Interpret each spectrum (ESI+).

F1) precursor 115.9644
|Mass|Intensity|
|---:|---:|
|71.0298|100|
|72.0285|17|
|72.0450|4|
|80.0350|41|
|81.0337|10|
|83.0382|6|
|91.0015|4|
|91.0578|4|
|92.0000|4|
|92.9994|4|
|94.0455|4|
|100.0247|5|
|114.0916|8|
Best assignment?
No confident match or formula. Elutes at 17.6 min.

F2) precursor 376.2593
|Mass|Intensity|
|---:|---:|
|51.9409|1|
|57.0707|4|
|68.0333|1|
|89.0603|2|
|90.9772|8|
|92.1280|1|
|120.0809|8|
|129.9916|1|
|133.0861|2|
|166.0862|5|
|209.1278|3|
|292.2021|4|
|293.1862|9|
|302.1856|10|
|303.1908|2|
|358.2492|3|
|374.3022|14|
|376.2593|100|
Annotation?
Tentative composition C21H34N3O3+. Elutes at 17.6 min.

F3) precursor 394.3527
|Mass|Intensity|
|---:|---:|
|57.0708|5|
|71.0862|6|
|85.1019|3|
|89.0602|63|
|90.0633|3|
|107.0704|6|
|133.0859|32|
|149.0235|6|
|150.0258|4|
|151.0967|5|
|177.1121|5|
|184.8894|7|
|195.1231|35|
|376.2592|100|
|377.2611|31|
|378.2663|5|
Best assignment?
Ion C21H48NO5+, likely [M+NH4]+ of C21H44O5; structure open. Much of the strong signal is not assigned to this ion. Elutes at 17.7 min.

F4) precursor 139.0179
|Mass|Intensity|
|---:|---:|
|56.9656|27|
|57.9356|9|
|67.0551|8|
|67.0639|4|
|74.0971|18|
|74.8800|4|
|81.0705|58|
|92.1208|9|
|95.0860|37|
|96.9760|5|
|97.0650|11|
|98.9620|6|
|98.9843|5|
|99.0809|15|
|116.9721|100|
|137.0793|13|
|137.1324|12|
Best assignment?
No annotation. Elutes at 17.7 min.

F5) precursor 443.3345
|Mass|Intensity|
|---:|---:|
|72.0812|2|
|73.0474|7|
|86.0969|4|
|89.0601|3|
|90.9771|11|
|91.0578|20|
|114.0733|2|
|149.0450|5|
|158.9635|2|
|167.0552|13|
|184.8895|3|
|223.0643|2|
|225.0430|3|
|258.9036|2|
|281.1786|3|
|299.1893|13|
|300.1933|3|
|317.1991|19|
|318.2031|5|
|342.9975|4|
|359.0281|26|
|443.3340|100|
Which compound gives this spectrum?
By mass alone: 149.0450 C5H9O5+, 89.0601 C4H9O2+, 86.0969 C5H12N+, 72.0812 C4H10N+. Elutes at 17.7 min.

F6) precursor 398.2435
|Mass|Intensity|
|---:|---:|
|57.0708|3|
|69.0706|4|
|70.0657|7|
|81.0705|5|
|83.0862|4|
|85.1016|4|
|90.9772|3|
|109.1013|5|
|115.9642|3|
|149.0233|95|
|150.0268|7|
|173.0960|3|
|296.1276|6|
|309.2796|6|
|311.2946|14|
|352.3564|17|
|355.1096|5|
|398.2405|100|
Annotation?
By mass alone: 149.0233 C8H5O3+, 70.0657 C4H8N+. Elutes at 17.8 min.

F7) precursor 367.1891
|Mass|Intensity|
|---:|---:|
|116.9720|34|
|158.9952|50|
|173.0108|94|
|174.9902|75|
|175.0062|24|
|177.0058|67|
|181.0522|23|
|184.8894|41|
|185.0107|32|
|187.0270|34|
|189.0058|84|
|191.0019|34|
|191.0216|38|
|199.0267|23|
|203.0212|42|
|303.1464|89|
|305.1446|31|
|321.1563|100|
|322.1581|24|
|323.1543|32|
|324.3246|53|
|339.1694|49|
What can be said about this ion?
Unassigned. Elutes at 17.8 min.

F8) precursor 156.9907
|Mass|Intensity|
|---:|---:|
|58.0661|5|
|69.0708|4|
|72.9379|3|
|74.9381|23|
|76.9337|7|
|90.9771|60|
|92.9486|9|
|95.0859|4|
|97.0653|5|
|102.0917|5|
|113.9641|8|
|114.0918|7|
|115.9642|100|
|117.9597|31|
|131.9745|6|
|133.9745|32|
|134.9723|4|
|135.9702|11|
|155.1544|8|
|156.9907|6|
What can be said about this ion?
Not annotated. Elutes at 17.8 min.

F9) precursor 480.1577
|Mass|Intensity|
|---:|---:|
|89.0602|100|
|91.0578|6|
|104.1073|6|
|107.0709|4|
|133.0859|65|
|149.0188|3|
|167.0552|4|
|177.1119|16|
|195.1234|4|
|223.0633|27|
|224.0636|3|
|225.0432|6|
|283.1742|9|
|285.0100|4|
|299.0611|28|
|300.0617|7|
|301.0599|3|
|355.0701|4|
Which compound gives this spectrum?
By mass alone: 133.0859 C6H13O3+, 104.1073 C5H14NO+, 89.0602 C4H9O2+. Elutes at 17.8 min.

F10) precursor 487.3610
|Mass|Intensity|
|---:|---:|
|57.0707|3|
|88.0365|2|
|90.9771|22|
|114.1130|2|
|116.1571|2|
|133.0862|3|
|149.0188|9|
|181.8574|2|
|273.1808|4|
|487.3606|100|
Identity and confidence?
Ion formula C25H52NaO7+; adduct and structure open. Another ion of the same compound would help confirm this. Elutes at 17.8 min.

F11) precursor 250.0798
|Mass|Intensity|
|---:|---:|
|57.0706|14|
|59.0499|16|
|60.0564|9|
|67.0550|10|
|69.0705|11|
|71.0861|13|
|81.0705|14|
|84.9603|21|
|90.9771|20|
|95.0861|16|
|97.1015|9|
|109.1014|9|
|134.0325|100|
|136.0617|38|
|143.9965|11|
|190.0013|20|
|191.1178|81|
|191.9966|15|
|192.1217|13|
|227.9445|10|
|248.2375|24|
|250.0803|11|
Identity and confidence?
By mass alone: 71.0861 C5H11+, 69.0705 C5H9+. Elutes at 17.8 min.

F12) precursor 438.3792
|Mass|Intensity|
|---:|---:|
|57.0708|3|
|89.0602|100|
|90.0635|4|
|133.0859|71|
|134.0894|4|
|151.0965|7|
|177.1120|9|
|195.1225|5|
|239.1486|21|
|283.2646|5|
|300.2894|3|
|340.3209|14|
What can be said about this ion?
Ion C23H52NO6+, likely [M+NH4]+ of C23H48O6; structure open. Likely class: Organooxygen compounds. Confidence 0.89. Elutes at 17.8 min.
Peak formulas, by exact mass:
  151.0965 = C6H15O4+
  195.1225 = C8H19O5+
  239.1486 = C10H23O6+
  340.3209 = C21H42NO2+ (loss of C2H10O4)
Chance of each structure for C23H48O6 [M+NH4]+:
  2-[2-[2-[2-(2-tridecoxyethoxy)ethoxy]ethoxy]ethoxy]ethanol, CCCCCCCCCCCCCOCCOCCOCCOCCOCCO, p=0.13
  CCCCCCCCCCCC(C)OCCOCCOCCOCCOCCO (in silico), p=0.08
  CCCCCCCC(CCCCC)OCCOCCOCCOCCOCCO, p=0.03
  none of these, p=0.76

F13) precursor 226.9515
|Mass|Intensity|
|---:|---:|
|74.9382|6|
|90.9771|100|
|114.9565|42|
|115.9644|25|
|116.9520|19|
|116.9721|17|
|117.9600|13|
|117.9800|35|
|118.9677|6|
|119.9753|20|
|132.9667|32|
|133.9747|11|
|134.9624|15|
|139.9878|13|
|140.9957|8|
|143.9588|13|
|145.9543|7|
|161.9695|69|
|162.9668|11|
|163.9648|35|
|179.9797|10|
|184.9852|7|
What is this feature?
Likely inorganic or metal-containing ion. Confidence 0.80. Elutes at 17.8 min.

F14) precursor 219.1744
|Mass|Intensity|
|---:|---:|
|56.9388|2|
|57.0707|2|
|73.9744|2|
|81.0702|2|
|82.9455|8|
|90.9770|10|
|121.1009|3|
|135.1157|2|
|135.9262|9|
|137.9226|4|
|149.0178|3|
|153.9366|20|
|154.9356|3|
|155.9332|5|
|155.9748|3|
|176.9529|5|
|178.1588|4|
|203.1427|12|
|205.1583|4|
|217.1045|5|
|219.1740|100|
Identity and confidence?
Tentative composition C15H23O+. The call may need more than this one scan. Elutes at 17.8 min.

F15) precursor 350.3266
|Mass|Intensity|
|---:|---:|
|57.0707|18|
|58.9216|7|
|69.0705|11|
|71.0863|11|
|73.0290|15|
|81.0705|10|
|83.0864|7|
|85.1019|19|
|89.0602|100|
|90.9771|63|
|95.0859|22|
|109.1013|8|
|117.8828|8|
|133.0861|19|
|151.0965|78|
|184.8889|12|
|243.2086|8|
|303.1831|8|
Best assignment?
Ion C19H44NO4+, likely [M+NH4]+ of C19H40O4; structure open. Likely class: Organooxygen compounds. Confidence 0.89. Elutes at 17.8 min.
Peak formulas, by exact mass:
  57.0707 = C4H9+
  69.0705 = C5H9+
  71.0863 = C5H11+
  73.0290 = C3H5O2+
  81.0705 = C6H9+
  83.0864 = C6H11+
  85.1019 = C6H13+
  95.0859 = C7H11+
  109.1013 = C8H13+
  151.0965 = C6H15O4+
Chance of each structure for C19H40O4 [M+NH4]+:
  2-[2-(2-tridecoxyethoxy)ethoxy]ethanol, CCCCCCCCCCCCCOCCOCCOCCO, p=0.50
  2-[2-(2-tridecan-2-yloxyethoxy)ethoxy]ethanol, CCCCCCCCCCCC(C)OCCOCCOCCO, p=0.09
  none of these, p=0.41

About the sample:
Organism: Streptomyces nojiriensis
Instrument: Q Exactive HF
Study design: Test upload of LC-MS data from Streptomyces nojiriensis, strain JCM3382, with three runs that appear to be replicates.
Strain: JCM3382
Dataset: Test upload 20210730 test Data set
Keywords: none
